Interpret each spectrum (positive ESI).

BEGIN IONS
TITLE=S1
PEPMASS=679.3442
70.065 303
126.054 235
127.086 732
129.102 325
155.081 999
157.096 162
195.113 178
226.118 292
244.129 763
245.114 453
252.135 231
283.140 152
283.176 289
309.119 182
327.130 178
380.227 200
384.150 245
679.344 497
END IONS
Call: Low-mass fragments fit 70.065 C4H8N+. Possible markers: 70.065 (proline immonium). No formula scored well. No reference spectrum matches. RT = 159 s

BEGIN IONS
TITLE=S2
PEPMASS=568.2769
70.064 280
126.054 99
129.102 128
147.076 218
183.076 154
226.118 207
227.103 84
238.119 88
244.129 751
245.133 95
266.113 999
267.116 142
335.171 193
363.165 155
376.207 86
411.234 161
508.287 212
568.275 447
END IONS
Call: Low-mass fragments fit 147.076 C5H11N2O3+, 70.064 C4H8N+. Possible markers: 70.064 (proline immonium). No formula scored well. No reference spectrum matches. RT = 159 s

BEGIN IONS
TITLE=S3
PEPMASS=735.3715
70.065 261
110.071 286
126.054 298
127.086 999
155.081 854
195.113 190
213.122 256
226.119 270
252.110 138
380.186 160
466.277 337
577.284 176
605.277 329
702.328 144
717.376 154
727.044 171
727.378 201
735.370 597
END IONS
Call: Low-mass fragments fit 110.071 C5H8N3+, 70.065 C4H8N+. Possible markers: 110.071 (histidine immonium), 70.065 (proline immonium). No formula scored well. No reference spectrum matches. RT = 161 s

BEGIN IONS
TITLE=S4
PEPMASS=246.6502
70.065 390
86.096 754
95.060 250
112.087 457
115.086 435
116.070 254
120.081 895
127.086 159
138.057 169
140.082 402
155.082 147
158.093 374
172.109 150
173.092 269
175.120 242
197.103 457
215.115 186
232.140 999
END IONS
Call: No formula scored well. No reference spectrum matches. RT = 163 s

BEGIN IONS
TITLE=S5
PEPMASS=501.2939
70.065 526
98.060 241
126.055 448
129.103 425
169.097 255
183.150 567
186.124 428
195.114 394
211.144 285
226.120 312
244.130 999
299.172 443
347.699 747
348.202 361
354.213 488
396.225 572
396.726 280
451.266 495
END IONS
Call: Low-mass fragments fit 126.055 C6H8NO2+, 70.065 C4H8N+. Possible markers: 70.065 (proline immonium). No formula scored well. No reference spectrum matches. RT = 167 s

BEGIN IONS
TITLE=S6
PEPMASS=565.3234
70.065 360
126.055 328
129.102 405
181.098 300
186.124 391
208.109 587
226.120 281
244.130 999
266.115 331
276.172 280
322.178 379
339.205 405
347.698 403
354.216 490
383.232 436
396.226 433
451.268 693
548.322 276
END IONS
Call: Low-mass fragments fit 126.055 C6H8NO2+, 70.065 C4H8N+. Possible markers: 70.065 (proline immonium). No formula scored well. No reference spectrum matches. RT = 168 s

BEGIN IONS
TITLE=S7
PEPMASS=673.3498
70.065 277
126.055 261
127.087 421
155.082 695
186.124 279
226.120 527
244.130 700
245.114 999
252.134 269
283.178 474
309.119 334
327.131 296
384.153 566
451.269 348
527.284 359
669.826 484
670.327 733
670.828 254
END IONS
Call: Low-mass fragments fit 127.087 C6H11N2O+, 70.065 C4H8N+. Possible markers: 70.065 (proline immonium). No formula scored well. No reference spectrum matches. RT = 168 s

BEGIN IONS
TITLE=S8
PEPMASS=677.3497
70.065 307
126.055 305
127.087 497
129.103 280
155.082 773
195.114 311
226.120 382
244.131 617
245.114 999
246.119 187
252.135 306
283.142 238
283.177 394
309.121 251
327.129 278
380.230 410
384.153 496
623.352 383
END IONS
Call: Low-mass fragments fit 127.087 C6H11N2O+, 126.055 C6H8NO2+, 70.065 C4H8N+. Possible markers: 70.065 (proline immonium). No formula scored well. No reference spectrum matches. RT = 168 s

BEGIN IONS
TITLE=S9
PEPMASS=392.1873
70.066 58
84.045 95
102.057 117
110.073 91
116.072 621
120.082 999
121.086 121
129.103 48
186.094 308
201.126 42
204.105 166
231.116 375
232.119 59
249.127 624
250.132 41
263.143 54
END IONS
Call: Low-mass fragments fit 116.072 C5H10NO2+, 84.045 C4H6NO+, 70.066 C4H8N+. No formula scored well. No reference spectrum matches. RT = 178 s

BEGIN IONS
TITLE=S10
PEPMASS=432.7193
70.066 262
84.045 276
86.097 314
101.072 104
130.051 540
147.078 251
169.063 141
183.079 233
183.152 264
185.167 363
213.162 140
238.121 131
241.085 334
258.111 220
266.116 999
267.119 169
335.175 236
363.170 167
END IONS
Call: Low-mass fragments fit 101.072 C4H9N2O+, 86.097 C5H12N+, 84.045 C4H6NO+, 70.066 C4H8N+. Possible markers: 86.097 (leucine or isoleucine immonium), 84.045 (glutamate or glutamine fragment), 70.066 (proline immonium). No formula scored well. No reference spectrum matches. RT = 183 s

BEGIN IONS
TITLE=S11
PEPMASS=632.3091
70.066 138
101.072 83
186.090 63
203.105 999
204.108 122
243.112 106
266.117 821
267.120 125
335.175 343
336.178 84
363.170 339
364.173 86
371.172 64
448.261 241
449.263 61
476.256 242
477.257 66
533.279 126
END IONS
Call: Low-mass fragments fit 101.072 C4H9N2O+, 70.066 C4H8N+. No formula scored well. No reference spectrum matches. RT = 183 s

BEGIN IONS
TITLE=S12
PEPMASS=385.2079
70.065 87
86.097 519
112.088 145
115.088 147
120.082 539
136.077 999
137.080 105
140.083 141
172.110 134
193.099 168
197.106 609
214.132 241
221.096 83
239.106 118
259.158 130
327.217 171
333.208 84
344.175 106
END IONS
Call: Low-mass fragments fit 120.082 C8H10N+, 86.097 C5H12N+, 70.065 C4H8N+. Possible markers: 120.082 (phenylalanine immonium), 86.097 (leucine or isoleucine immonium). No formula scored well. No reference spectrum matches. RT = 184 s

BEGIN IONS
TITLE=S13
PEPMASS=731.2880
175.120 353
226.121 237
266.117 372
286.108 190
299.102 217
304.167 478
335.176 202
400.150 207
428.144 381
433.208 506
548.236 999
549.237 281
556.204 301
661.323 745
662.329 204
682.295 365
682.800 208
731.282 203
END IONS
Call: No formula scored well. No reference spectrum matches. RT = 186 s

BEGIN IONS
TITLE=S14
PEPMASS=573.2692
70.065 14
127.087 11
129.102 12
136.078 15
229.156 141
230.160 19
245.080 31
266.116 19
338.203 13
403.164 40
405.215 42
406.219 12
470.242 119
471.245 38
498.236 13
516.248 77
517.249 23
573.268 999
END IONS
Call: C25H38N6NaO8+; most likely C25H38N6O8 as [M+Na]+. No structure assigned. This scan alone may not settle the call. Estimated probability 0.88. RT = 193 s.
Fragment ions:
- 573.268 precursor
- 516.248 C25H34N5O7+
- 498.236 C25H32N5O6+
- 470.242 C24H32N5O5+
- 229.156 C14H22NaO+
- 127.087 C6H11N2O+
- 70.065 C4H8N+

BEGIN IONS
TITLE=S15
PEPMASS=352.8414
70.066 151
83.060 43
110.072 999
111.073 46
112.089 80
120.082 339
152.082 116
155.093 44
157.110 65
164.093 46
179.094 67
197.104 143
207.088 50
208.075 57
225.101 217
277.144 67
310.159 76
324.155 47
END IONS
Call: Low-mass fragments fit 120.082 C8H10N+, 70.066 C4H8N+. Possible markers: 120.082 (phenylalanine immonium), 70.066 (proline immonium). No formula scored well. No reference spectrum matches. RT = 197 s

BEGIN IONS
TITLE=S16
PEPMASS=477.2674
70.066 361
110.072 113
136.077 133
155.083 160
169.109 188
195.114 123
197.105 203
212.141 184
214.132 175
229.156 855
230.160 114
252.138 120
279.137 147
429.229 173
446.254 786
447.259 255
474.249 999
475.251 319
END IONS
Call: Low-mass fragments fit 70.066 C4H8N+. Possible markers: 70.066 (proline immonium). No formula scored well. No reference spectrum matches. RT = 201 s

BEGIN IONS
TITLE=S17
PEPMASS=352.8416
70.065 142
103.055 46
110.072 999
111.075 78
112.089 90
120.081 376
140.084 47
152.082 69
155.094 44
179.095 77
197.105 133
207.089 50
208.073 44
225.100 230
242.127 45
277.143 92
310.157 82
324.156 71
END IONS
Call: Low-mass fragments fit 120.081 C8H10N+, 70.065 C4H8N+. Possible markers: 120.081 (phenylalanine immonium). No formula scored well. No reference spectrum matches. RT = 201 s

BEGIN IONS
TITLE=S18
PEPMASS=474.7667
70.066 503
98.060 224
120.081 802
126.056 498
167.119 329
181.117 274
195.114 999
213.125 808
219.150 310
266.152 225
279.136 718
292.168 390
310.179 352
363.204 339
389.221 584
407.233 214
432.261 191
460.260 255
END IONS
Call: Low-mass fragments fit 167.119 C9H15N2O+, 126.056 C6H8NO2+, 120.081 C8H10N+, 98.060 C5H8NO+, 70.066 C4H8N+. Possible markers: 120.081 (phenylalanine immonium), 70.066 (proline immonium). No formula scored well. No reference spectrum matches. RT = 203 s

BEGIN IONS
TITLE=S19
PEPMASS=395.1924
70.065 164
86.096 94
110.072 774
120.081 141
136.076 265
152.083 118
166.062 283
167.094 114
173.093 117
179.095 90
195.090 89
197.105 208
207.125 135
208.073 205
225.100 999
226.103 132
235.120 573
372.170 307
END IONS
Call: Low-mass fragments fit 136.076 C8H10NO+, 120.081 C8H10N+, 86.096 C5H12N+, 70.065 C4H8N+. Possible markers: 136.076 (tyrosine immonium), 70.065 (proline immonium). No formula scored well. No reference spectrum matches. RT = 204 s

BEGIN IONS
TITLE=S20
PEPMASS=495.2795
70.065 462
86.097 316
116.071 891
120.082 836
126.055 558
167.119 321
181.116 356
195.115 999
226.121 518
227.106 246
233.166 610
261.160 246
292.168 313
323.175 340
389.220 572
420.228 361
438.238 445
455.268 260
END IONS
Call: Low-mass fragments fit 167.119 C9H15N2O+, 126.055 C6H8NO2+, 120.082 C8H10N+, 116.071 C5H10NO2+, 86.097 C5H12N+, 70.065 C4H8N+. Possible markers: 120.082 (phenylalanine immonium), 86.097 (leucine or isoleucine immonium), 70.065 (proline immonium). No formula scored well. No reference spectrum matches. RT = 207 s

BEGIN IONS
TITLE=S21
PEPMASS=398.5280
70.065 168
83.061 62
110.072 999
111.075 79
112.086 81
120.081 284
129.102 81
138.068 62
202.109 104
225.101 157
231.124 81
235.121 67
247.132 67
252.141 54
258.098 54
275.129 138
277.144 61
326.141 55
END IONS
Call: Low-mass fragments fit 120.081 C8H10N+, 83.061 C4H7N2+, 70.065 C4H8N+. Possible markers: 120.081 (phenylalanine immonium), 70.065 (proline immonium). No formula scored well. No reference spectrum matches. RT = 209 s

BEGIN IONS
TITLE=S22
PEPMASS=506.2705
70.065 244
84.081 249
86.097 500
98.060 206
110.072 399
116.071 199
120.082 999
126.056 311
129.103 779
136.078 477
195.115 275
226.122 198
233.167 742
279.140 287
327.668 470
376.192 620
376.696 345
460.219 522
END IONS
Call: Low-mass fragments fit 126.056 C6H8NO2+, 120.082 C8H10N+, 116.071 C5H10NO2+, 86.097 C5H12N+, 84.081 C5H10N+, 70.065 C4H8N+. Possible markers: 120.082 (phenylalanine immonium), 86.097 (leucine or isoleucine immonium), 84.081 (lysine or pipecolate immonium). No formula scored well. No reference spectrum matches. RT = 210 s

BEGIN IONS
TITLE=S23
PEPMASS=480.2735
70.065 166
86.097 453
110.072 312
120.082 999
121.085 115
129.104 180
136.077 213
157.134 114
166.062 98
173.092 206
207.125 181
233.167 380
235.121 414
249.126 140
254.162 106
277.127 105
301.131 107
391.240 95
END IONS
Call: Low-mass fragments fit 157.134 C8H17N2O+, 120.082 C8H10N+, 86.097 C5H12N+, 70.065 C4H8N+. Possible markers: 120.082 (phenylalanine immonium), 86.097 (leucine or isoleucine immonium), 70.065 (proline immonium). No formula scored well. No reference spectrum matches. RT = 214 s

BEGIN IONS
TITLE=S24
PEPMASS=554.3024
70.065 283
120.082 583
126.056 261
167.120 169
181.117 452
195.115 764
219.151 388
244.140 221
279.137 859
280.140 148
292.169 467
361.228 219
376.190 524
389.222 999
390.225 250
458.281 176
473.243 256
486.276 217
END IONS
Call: Low-mass fragments fit 120.082 C8H10N+, 70.065 C4H8N+. Possible markers: 120.082 (phenylalanine immonium), 70.065 (proline immonium). No formula scored well. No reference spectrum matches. RT = 218 s

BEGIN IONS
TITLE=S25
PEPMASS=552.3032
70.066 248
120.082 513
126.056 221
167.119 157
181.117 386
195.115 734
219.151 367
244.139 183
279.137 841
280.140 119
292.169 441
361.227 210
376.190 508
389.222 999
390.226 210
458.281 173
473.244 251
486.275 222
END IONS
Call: Low-mass fragments fit 120.082 C8H10N+, 70.066 C4H8N+. Possible markers: 120.082 (phenylalanine immonium), 70.066 (proline immonium). No formula scored well. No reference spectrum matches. RT = 219 s

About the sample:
Organism or sample type: Homo sapiens
Acquired on: maXis
Sample: material: saliva; time: time point 6; extract: methanol
Data set: SEED - Saliva Metabolomics
Keywords: SEED, Saliva
